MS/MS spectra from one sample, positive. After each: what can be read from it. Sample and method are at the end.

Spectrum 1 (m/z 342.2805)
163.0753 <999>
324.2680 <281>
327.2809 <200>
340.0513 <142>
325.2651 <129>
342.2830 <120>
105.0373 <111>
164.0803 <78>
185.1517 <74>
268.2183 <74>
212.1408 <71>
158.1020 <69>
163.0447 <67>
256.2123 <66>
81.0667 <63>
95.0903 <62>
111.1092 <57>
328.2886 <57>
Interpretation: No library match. No formula scored well. Losses from the precursor: H2O to 324.2680. Retention 8.0 min.

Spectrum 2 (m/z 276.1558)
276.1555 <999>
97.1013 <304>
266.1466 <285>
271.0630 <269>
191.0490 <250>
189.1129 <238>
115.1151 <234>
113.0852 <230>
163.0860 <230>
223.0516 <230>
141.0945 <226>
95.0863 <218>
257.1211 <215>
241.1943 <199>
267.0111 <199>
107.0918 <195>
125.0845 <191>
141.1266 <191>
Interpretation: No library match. No formula scored well. Low-mass fragments fit 97.1013 C7H13+, 95.0863 C7H11+. Retention 5.4 min.

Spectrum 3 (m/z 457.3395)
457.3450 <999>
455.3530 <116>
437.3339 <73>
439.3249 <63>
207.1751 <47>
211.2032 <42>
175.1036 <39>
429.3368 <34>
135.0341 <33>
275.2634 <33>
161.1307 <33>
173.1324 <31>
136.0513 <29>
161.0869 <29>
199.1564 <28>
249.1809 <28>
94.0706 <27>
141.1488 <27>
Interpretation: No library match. No formula scored well. Losses from the precursor: HF to 437.3339. Retention 7.0 min.

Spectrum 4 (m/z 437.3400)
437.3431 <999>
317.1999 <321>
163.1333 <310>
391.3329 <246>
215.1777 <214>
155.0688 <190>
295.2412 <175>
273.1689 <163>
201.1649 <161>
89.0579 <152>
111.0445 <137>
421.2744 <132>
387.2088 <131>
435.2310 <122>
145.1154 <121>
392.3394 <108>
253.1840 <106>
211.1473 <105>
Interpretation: Best ion formula, uncertain: C30H45O2+. Retention 6.0 min.

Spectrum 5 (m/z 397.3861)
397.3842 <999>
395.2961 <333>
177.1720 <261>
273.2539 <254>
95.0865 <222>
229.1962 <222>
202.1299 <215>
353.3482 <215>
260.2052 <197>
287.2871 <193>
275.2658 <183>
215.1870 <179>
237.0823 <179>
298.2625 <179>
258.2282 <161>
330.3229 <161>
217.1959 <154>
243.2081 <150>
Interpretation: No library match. No formula scored well. Low-mass fragments fit 95.0865 C7H11+. Retention 8.3 min.

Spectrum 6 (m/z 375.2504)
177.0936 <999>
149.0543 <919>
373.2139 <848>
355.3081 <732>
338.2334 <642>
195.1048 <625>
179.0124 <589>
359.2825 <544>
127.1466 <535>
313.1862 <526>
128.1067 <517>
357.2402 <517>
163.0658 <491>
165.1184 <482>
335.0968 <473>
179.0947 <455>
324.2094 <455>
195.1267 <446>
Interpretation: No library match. No formula scored well. Losses from the precursor: H2O to 357.2402. Low-mass fragments fit 127.1466 C9H19+. Retention 6.5 min.

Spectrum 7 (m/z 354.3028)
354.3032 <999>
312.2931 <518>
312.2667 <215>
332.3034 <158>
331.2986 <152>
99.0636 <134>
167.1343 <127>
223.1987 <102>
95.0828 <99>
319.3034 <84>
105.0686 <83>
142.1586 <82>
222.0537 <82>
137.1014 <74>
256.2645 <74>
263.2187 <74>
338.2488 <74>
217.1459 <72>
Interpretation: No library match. No formula scored well. Losses from the precursor: C2H2O to 312.2931. Low-mass fragments fit 142.1586 C9H20N+. Retention 7.7 min.

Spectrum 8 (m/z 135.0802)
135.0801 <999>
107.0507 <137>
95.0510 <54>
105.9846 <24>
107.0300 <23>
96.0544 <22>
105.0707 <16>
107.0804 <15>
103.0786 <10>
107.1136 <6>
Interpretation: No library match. No formula scored well. Losses from the precursor: CH2O to 105.0707. Retention 6.9 min.

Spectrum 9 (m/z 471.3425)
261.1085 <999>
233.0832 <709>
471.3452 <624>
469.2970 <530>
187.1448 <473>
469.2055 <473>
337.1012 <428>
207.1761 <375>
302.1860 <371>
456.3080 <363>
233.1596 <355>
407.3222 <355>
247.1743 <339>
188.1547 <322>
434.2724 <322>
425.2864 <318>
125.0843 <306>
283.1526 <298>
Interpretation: Best ion formula, uncertain: C30H47O4+. This scan alone may not settle the call. Some main peaks are unassigned, so the spectrum may be mixed. Retention 5.1 min.

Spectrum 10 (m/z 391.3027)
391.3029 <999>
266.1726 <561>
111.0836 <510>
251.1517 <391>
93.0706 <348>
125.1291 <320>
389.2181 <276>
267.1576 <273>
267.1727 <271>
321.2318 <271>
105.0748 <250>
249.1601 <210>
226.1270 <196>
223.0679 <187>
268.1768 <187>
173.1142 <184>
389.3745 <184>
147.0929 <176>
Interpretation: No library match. No formula scored well. Low-mass fragments fit 93.0706 C7H9+. Retention 8.8 min.

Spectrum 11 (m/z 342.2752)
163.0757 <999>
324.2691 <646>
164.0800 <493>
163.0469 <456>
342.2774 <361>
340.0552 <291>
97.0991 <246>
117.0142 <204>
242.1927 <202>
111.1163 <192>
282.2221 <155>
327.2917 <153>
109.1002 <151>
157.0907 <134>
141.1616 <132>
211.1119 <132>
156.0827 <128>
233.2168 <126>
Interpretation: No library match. No formula scored well. Low-mass fragments fit 111.1163 C8H15+. Retention 8.0 min.

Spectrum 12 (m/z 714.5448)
262.2521 <999> [C18H32N+]
696.5344 <582> [C40H74NO8+ loss of H2O]
534.4850 <489> [C34H64NO3+]
263.2525 <361>
516.4786 <233> [C34H62NO2+]
697.5484 <229>
280.2680 <168>
535.4832 <166> [C38H63O+]
711.5453 <125>
233.2294 <115>
696.4062 <102>
250.2548 <100> [C17H32N+]
712.4646 <89>
517.4799 <78>
714.5428 <76> [precursor]
516.4167 <75>
251.2556 <74>
504.4720 <64> [C33H62NO2+]
Interpretation: Tentatively the lipid HexCer 34:2;O3 (C40H75NO9, [M+H]+). (p = 0.58). Retention 8.5 min.

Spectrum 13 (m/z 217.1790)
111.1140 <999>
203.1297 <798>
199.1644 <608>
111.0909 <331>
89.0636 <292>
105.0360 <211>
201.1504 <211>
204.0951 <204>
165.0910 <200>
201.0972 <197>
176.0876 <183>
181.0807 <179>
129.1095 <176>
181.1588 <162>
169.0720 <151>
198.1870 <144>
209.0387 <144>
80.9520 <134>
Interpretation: Best ion formula, uncertain: C12H25O3+. Another ion of the same compound would help confirm this. Some main peaks are unassigned, so the spectrum may be mixed. Retention 5.2 min.

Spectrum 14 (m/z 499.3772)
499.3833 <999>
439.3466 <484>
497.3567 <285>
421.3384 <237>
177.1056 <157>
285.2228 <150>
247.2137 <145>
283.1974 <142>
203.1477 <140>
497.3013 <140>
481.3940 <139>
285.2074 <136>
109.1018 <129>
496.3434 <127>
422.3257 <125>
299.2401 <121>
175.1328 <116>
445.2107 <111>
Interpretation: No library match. No formula scored well. Low-mass fragments fit 109.1018 C8H13+. Retention 7.5 min.

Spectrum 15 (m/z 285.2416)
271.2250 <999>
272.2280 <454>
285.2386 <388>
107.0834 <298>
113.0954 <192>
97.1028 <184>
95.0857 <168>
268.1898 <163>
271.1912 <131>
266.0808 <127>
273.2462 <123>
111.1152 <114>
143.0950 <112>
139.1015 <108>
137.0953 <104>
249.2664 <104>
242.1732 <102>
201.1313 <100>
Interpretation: Best ion formula, uncertain: C17H33O3+. Retention 6.9 min.

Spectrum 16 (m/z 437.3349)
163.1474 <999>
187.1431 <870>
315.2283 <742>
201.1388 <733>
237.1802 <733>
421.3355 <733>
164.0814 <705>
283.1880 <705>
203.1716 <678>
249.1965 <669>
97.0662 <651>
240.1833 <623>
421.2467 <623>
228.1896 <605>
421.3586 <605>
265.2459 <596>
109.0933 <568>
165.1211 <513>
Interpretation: Best ion formula, uncertain: C30H45O2+. Another ion of the same compound would help confirm this. Some main peaks are unassigned, so the spectrum may be mixed. Retention 7.4 min.

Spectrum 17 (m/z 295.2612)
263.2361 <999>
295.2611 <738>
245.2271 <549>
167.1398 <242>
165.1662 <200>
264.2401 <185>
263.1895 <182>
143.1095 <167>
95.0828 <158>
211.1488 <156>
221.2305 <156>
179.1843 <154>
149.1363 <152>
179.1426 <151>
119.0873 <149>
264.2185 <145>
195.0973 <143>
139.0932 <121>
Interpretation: Likely formula C19H34O2 ([M+H]+, ion C19H35O2+). Retention 8.2 min.

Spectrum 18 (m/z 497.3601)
497.3615 <999> [precursor]
437.3401 <523> [C30H45O2+ loss of C2H4O2]
419.3271 <267> [C30H43O+ loss of C2H6O3]
409.3443 <196> [C29H45O+ loss of C3H4O3]
219.1735 <171> [C15H23O+]
231.1753 <163> [C16H23O+]
438.3474 <159>
203.1813 <123> [C15H23+]
175.1491 <84> [C13H19+]
201.1664 <78>
191.1789 <76> [C14H23+]
259.2060 <75> [C18H27O+]
205.1565 <68> [C14H21O+]
173.1321 <67> [C13H17+]
187.1479 <61> [C14H19+]
245.1843 <59>
189.1653 <52> [C14H21+]
161.1349 <49>
Interpretation: Best ion formula, uncertain: C32H49O4+. (p = 0.55). Retention 6.4 min.

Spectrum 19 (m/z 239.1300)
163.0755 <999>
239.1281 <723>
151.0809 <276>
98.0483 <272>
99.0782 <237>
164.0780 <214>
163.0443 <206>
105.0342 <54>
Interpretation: Composition C13H19O4+; not identified further. This scan alone may not settle the call. Retention 8.9 min.

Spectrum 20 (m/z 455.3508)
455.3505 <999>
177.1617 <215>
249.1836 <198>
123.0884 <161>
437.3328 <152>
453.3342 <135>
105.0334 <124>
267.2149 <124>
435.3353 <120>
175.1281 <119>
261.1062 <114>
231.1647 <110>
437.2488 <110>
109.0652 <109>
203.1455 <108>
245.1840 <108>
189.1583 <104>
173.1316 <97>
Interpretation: Best ion formula, uncertain: C30H47O3+. This scan alone may not settle the call. Retention 5.6 min.

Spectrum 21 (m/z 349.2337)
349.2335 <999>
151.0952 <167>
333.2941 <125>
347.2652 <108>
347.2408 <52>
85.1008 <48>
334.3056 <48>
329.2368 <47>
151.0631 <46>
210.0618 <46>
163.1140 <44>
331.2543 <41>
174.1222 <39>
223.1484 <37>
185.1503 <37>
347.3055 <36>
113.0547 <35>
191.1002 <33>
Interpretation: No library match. No formula scored well. Low-mass fragments fit 85.1008 C6H13+. Retention 7.0 min.

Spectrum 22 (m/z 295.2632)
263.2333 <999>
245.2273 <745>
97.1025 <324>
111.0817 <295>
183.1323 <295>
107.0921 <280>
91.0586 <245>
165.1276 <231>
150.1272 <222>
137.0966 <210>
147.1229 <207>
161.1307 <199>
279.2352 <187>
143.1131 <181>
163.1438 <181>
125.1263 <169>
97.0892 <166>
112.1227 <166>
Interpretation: Best ion formula, uncertain: C19H35O2+. Some main peaks are unassigned, so the spectrum may be mixed. Retention 7.7 min.

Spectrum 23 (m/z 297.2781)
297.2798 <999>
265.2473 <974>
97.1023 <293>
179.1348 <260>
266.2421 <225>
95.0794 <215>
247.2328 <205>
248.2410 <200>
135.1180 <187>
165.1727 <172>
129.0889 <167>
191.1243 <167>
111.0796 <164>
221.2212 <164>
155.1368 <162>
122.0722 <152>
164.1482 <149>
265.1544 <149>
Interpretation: Best ion formula, uncertain: C19H37O2+. This scan alone may not settle the call. Some main peaks are unassigned, so the spectrum may be mixed. Retention 7.3 min.

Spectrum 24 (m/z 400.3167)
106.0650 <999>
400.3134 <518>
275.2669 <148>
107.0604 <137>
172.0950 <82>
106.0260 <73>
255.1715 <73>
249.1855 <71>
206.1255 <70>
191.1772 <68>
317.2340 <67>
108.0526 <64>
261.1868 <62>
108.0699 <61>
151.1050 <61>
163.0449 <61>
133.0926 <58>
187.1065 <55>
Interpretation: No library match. Ranked ion formulas (unconfirmed): C21H42N3O4+, score 0.13. Retention 8.6 min.

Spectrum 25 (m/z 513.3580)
513.3523 <999> [precursor]
435.3217 <376> [C30H43O2+ loss of C2H6O3]
453.3357 <351> [C30H45O3+ loss of C2H4O2]
436.3301 <155>
201.1624 <140> [C15H21+]
283.1934 <138> [C16H27O4+]
454.3349 <138>
511.3356 <136>
453.3003 <135> [C29H41O4+ loss of C3H8O]
159.1147 <129>
205.1529 <129>
203.1779 <124> [C15H23+]
217.1562 <120> [C15H21O+]
215.1671 <116>
175.1475 <109> [C13H19+]
231.1793 <107>
407.2846 <107>
417.3118 <99> [C30H41O+ loss of C2H8O4]
Interpretation: Best ion formula, uncertain: C32H49O5+. (p = 0.63). Retention 5.2 min.

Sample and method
Source given for the study: environmental samples
Instrument: maXis
Study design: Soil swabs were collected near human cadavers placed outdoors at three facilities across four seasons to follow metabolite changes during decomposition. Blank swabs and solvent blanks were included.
Material: soil swab near human cadaver
Method: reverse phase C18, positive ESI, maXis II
Treatment: cadaver decomposition
Setting: temperate forest facility
Title: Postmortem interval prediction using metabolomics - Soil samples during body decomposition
